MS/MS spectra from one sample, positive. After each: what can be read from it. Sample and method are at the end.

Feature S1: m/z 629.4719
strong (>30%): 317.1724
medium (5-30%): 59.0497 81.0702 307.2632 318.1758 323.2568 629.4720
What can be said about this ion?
By mass alone: 81.0702 C6H9+, 59.0497 C3H7O+. tR 6.5 min.

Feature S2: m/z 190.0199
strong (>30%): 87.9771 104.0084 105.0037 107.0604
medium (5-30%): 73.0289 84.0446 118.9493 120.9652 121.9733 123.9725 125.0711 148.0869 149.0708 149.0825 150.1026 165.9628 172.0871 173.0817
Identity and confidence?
Not annotated. tR 6.5 min.

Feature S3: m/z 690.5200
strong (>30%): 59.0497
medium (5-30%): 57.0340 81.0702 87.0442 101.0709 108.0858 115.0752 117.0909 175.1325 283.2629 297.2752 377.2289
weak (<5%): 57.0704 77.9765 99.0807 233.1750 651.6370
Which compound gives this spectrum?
By mass alone: 101.0709 C4H9N2O+, 87.0442 C4H7O2+, 81.0702 C6H9+, 59.0497 C3H7O+, 57.0340 C3H5O+. tR 6.5 min.

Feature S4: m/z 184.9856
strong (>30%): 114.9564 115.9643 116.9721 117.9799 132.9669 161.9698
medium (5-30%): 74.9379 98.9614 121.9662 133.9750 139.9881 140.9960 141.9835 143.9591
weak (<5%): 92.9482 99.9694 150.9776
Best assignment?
Likely inorganic or metal-containing ion. (p = 0.80). tR 6.5 min.

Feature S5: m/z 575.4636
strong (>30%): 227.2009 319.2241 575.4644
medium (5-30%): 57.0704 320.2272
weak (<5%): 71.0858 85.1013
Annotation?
Tentative composition C34H64NaO5+. This ion alone may not settle the call. (p = 0.73). tR 6.5 min.
Annotated peaks: m/z 575.4644 precursor | m/z 319.2241 C18H32NaO3+ | m/z 227.2009 C14H27O2+ | m/z 71.0858 C5H11+ | m/z 57.0704 C4H9+

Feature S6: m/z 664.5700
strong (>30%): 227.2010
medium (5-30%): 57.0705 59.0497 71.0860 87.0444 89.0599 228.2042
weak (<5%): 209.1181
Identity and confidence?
Ranked ion formulas (unconfirmed): C44H74NO3+, score 0.16. By mass alone: 89.0599 C4H9O2+, 87.0444 C4H7O2+, 71.0860 C5H11+, 59.0497 C3H7O+, 57.0705 C4H9+. tR 6.6 min.

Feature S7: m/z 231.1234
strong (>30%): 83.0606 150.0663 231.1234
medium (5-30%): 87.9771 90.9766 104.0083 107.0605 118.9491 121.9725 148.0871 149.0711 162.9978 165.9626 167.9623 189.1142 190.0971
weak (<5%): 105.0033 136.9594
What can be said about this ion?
Tentative composition C12H15N4O+. The call may need more than this one scan. (p = 0.81). tR 6.6 min.
Annotated peaks: m/z 231.1234 precursor | m/z 190.0971 C10H12N3O+ (C2H3N lost) | m/z 189.1142 C10H13N4+ (C2H2O lost) | m/z 150.0663 C7H8N3O+ (C5H7N lost) | m/z 149.0711 C8H9N2O+ (C4H6N2 lost) | m/z 148.0871 C8H10N3+ (C4H5NO lost) | m/z 107.0605 C6H7N2+ | m/z 83.0606 C4H7N2+

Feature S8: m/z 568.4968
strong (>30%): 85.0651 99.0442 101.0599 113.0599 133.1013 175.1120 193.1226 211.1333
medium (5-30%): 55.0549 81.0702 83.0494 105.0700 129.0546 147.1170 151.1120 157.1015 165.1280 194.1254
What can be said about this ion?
Ranked ion formulas (unconfirmed): C34H66NO5+, score 0.33. By mass alone: 165.1280 C11H17O+, 157.1015 C12H13+, 147.1170 C11H15+, 133.1013 C10H13+, 105.0700 C8H9+, 83.0494 C5H7O+, 81.0702 C6H9+, 55.0549 C4H7+. tR 6.6 min.

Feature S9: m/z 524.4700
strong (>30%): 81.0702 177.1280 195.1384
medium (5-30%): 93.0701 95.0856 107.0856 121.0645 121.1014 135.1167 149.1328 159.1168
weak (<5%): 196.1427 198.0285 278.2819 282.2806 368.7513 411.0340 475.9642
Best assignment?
Ranked ion formulas (unconfirmed): C32H62NO4+, score 0.41. By mass alone: 159.1168 C12H15+, 149.1328 C11H17+, 135.1167 C10H15+, 121.1014 C9H13+, 107.0856 C8H11+, 95.0856 C7H11+, 93.0701 C7H9+, 81.0702 C6H9+. tR 6.6 min.

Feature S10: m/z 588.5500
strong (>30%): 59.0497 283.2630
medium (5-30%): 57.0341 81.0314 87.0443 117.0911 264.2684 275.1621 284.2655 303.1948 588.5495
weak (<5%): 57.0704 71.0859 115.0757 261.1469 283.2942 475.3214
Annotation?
By mass alone: 87.0443 C4H7O2+, 59.0497 C3H7O+, 57.0341 C3H5O+. tR 6.6 min.

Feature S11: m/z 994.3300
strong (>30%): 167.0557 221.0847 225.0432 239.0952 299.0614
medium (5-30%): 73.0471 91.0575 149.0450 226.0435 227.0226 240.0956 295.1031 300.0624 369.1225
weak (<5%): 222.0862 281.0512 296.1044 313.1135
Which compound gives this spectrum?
Likely siloxane background ion. (p = 0.95). tR 6.7 min.

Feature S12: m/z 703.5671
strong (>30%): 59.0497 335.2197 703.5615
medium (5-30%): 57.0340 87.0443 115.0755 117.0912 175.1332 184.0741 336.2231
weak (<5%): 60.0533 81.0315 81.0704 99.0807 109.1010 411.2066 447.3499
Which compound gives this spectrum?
Tentative composition C45H76NaO4+. A better scan would help confirm this. (p = 0.73). tR 6.7 min.
Annotated peaks: m/z 703.5615 precursor | m/z 335.2197 C18H32NaO4+ | m/z 184.0741 C9H12O4+• | m/z 175.1332 C9H19O3+ | m/z 117.0912 C6H13O2+ | m/z 115.0755 C6H11O2+ | m/z 109.1010 C8H13+ | m/z 87.0443 C4H7O2+ | m/z 59.0497 C3H7O+ | m/z 57.0340 C3H5O+

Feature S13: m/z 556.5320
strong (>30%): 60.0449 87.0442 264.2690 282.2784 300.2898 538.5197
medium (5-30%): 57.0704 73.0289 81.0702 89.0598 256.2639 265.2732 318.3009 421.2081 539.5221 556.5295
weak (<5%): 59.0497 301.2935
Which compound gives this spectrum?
A weak lead: Cer 34:0;O3, C34H69NO4, [M+H]+. (p = 0.68). tR 6.7 min.
Annotated peaks: m/z 556.5295 precursor | m/z 538.5197 C34H68NO3+ (H2O lost) | m/z 318.3009 C18H40NO3+ | m/z 300.2898 C18H38NO2+ | m/z 282.2784 C18H36NO+ | m/z 264.2690 C18H34N+ | m/z 256.2639 C16H34NO+ | m/z 87.0442 C4H7O2+ | m/z 81.0702 C6H9+ | m/z 73.0289 C3H5O2+ | m/z 60.0449 C2H6NO+ | m/z 59.0497 C3H7O+ | m/z 57.0704 C4H9+

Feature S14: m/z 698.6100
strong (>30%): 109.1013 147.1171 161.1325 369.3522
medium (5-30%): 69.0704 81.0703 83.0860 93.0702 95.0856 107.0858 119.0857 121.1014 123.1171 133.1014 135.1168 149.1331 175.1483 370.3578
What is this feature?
C45H80NO4+; most likely C45H76O4 as [M+NH4]+. No structure assigned. (p = 0.79). tR 6.7 min.
Annotated peaks: m/z 369.3522 C27H45+ | m/z 175.1483 C13H19+ | m/z 161.1325 C12H17+ | m/z 149.1331 C11H17+ | m/z 147.1171 C11H15+ | m/z 135.1168 C10H15+ | m/z 133.1014 C10H13+ | m/z 123.1171 C9H15+ | m/z 121.1014 C9H13+ | m/z 119.0857 C9H11+ | m/z 109.1013 C8H13+ | m/z 107.0858 C8H11+ | m/z 95.0856 C7H11+ | m/z 93.0702 C7H9+ | m/z 83.0860 C6H11+ | m/z 81.0703 C6H9+ | m/z 69.0704 C5H9+

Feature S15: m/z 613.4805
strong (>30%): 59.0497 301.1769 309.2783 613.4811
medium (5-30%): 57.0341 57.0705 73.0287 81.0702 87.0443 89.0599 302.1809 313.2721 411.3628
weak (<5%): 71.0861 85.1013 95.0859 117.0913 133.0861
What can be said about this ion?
By mass alone: 89.0599 C4H9O2+, 87.0443 C4H7O2+, 81.0702 C6H9+, 73.0287 C3H5O2+, 59.0497 C3H7O+, 57.0705 C4H9+, 57.0341 C3H5O+. tR 6.7 min.

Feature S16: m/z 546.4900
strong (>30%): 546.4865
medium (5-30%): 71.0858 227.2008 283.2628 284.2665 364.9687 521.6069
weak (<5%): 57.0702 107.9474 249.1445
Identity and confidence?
By mass alone: 71.0858 C5H11+, 57.0702 C4H9+. tR 6.7 min.

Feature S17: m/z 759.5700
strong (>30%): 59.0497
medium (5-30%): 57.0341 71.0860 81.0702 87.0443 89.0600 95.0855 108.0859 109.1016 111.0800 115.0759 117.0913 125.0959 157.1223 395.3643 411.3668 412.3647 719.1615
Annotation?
By mass alone: 115.0759 C6H11O2+, 109.1016 C8H13+, 95.0855 C7H11+, 89.0600 C4H9O2+, 87.0443 C4H7O2+, 81.0702 C6H9+, 71.0860 C5H11+, 59.0497 C3H7O+, 57.0341 C3H5O+. tR 6.7 min.

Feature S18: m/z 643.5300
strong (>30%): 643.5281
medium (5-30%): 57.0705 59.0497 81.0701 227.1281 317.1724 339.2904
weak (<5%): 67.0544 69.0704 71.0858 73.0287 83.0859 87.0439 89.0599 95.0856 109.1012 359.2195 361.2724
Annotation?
Tentative composition C39H72NaO5+. tR 6.8 min.
Annotated peaks: m/z 643.5281 precursor | m/z 359.2195 C20H32NaO4+ | m/z 339.2904 C21H39O3+ | m/z 317.1724 C17H26NaO4+ | m/z 227.1281 C12H19O4+ | m/z 109.1012 C8H13+ | m/z 95.0856 C7H11+ | m/z 87.0439 C4H7O2+ | m/z 83.0859 C6H11+ | m/z 81.0701 C6H9+ | m/z 73.0287 C3H5O2+ | m/z 71.0858 C5H11+ | m/z 69.0704 C5H9+ | m/z 67.0544 C5H7+ | m/z 59.0497 C3H7O+ | m/z 57.0705 C4H9+

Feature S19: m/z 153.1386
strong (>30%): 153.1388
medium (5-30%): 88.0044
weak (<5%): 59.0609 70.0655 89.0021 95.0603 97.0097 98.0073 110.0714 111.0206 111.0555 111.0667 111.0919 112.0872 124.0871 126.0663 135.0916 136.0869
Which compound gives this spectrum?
Tentative composition C9H17N2+. A better scan would help confirm this. tR 6.8 min.

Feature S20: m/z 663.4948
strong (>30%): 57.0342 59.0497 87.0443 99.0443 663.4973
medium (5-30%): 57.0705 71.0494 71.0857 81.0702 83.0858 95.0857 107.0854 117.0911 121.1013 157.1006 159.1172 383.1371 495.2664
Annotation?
Ranked ion formulas (unconfirmed): C36H72O8P+, score 0.44; C38H67N2O7+, score 0.12. By mass alone: 159.1172 C12H15+, 157.1006 C12H13+, 121.1013 C9H13+, 107.0854 C8H11+, 95.0857 C7H11+, 87.0443 C4H7O2+, 83.0858 C6H11+, 81.0702 C6H9+, 71.0857 C5H11+, 59.0497 C3H7O+, 57.0705 C4H9+, 57.0342 C3H5O+. tR 6.8 min.

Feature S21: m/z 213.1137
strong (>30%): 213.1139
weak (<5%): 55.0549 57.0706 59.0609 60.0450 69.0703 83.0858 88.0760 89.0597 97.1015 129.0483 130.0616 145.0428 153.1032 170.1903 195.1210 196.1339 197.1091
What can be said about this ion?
Tentative composition C12H13N4+. This ion alone may not settle the call. tR 6.8 min.

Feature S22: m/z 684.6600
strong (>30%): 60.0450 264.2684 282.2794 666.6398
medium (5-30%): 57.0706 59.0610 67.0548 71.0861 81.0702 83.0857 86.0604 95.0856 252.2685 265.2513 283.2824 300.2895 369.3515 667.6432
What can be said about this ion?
By mass alone: 95.0856 C7H11+, 86.0604 C4H8NO+, 83.0857 C6H11+, 81.0702 C6H9+, 71.0861 C5H11+, 67.0548 C5H7+, 60.0450 C2H6NO+, 59.0610 C2H7N2+, 57.0706 C4H9+. tR 6.8 min.

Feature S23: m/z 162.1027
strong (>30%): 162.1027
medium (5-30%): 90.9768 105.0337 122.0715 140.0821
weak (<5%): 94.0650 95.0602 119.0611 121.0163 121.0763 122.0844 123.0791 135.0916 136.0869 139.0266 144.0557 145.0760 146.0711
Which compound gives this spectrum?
Composition C9H12N3+; not identified further. (p = 0.96). tR 6.8 min.
Annotated peaks: m/z 162.1027 precursor | m/z 146.0711 C8H8N3+ (CH4 lost) | m/z 145.0760 C9H9N2+ (NH3 lost) | m/z 136.0869 C7H10N3+ (C2H2 lost) | m/z 135.0916 C8H11N2+ (HCN lost) | m/z 123.0791 C6H9N3+• | m/z 122.0844 C7H10N2+• | m/z 122.0715 C6H8N3+ (C3H4 lost) | m/z 121.0763 C7H9N2+ (C2H3N lost) | m/z 119.0611 C7H7N2+ (C2H5N lost) | m/z 95.0602 C5H7N2+ (C4H5N lost) | m/z 94.0650 C6H8N+ (C3H4N2 lost)

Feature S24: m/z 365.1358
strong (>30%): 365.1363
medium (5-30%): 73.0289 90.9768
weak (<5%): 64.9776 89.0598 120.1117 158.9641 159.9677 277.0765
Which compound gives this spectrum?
Tentative composition C20H22NaO5+. This ion alone may not settle the call. tR 6.9 min.

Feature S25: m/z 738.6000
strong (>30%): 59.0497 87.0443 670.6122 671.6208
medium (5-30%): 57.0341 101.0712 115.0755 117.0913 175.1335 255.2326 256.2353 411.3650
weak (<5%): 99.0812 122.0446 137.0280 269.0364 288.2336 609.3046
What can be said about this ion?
By mass alone: 101.0712 C4H9N2O+, 87.0443 C4H7O2+, 59.0497 C3H7O+, 57.0341 C3H5O+. tR 6.9 min.

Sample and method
Sample origin: Homo sapiens
Instrument: Q Exactive
Sample metadata: extract: ethanol-water (9:1); time: day 5; material: feces; method: C18 reverse phase, positive ESI, Q Exactive
Accession: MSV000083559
